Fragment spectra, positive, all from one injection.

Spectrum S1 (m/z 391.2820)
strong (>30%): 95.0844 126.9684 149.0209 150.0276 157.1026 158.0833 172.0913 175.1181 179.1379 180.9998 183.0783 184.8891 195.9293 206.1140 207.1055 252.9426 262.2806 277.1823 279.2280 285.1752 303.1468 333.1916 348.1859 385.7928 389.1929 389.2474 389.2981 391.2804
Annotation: Ion formula probably C24H39O4+. This scan alone may not settle the call. Much of the strong signal is not assigned to this ion. tR 10.9 min.

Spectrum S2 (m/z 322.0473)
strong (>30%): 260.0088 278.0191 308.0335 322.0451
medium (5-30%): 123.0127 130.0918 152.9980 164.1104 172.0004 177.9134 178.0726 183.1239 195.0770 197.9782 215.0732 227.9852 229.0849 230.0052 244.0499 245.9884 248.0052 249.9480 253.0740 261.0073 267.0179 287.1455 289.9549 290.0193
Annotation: Mass differences fit CH4O to 290.0193. tR 13.8 min.

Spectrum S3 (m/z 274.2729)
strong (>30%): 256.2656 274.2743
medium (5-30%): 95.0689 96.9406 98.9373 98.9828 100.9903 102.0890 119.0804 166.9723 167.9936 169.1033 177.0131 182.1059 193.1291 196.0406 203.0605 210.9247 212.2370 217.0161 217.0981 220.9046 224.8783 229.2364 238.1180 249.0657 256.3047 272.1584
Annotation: Ion formula probably C16H36NO2+. tR 14.0 min.

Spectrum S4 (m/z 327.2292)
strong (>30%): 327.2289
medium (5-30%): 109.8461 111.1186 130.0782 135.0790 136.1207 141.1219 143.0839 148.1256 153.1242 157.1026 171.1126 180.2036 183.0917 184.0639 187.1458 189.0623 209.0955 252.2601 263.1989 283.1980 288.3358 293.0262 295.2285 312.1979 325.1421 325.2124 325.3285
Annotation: Composition C20H32NaO2+; not identified further. This ion alone may not settle the call. tR 14.7 min.

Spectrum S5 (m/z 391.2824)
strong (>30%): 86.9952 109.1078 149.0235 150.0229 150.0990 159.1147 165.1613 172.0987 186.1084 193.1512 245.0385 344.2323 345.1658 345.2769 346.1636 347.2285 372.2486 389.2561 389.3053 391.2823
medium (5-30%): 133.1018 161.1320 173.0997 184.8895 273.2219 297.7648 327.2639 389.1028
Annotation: Ion formula probably C24H39O4+. This scan alone may not settle the call. Much of the strong signal is not assigned to this ion. tR 14.9 min.

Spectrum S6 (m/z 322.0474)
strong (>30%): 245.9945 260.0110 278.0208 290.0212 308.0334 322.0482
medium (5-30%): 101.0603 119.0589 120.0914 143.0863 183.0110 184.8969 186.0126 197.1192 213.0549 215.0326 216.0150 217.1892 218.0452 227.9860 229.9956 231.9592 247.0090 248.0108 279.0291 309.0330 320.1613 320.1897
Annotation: Formula candidates: C13H12N3O5S+ 0.08. Mass differences fit CH4O to 290.0212. tR 15.0 min.

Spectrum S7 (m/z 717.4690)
strong (>30%): 195.0027 [C3H9NaO6P+]
medium (5-30%): 111.1165 [C8H15+] 116.0717 158.9668 180.8928 184.8874 195.0372 196.0072 200.9528 240.0880 245.0105 303.1641 321.1223 328.7292 344.7992 347.7892 384.7588 432.7968 438.2643 459.2926 506.1000 523.0993 523.4735 523.5193 524.4663 561.4438 642.2011 717.4689 [C36H71NaO10P+ (precursor)]
Annotation: Ion formula probably C36H71NaO10P+. tR 15.1 min.

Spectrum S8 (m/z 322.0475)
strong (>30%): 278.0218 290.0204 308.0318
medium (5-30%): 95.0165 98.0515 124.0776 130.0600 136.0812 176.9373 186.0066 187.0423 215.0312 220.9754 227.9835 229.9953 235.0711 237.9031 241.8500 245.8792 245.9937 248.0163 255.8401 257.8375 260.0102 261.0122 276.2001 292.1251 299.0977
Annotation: Mass differences fit CH4O to 290.0204. Low-mass fragments fit 124.0776 C7H10NO+. tR 16.2 min.

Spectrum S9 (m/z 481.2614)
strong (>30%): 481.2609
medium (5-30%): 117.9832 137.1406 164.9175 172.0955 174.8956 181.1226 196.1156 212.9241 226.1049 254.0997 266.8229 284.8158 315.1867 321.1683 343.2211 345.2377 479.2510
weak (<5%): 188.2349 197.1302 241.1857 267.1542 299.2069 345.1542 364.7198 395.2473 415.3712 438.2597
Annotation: Mass differences fit HNCO to 438.2597. tR 18.7 min.

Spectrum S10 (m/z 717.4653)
strong (>30%): 195.0026 [C3H9NaO6P+]
medium (5-30%): 111.0305 [C2H7O5+] 111.1122 132.9916 137.1290 142.9459 144.0794 145.0498 [C6H9O4+] 186.1083 196.0063 211.2278 264.8589 342.9937 343.2233 358.8369 369.2580 388.2819 523.4707 524.4661 525.4811 717.4670 [C36H71NaO10P+ (precursor)]
weak (<5%): 184.8863 207.2140 241.0747 285.8198 379.2378 415.3227 487.1630
Annotation: Ion formula probably C36H71NaO10P+. tR 18.7 min.

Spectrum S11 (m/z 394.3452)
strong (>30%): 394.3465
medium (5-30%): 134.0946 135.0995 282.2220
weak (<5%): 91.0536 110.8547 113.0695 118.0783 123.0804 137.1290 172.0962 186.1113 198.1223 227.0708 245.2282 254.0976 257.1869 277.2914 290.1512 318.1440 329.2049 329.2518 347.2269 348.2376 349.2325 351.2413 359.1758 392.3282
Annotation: Composition C28H44N+; not identified further. This scan alone may not settle the call. tR 18.9 min.

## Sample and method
Instrument: maXis
This injection: run type: blank
Study: Cave Bacteria Metabolic Profiling
Keywords: Cave Bacteria
Repository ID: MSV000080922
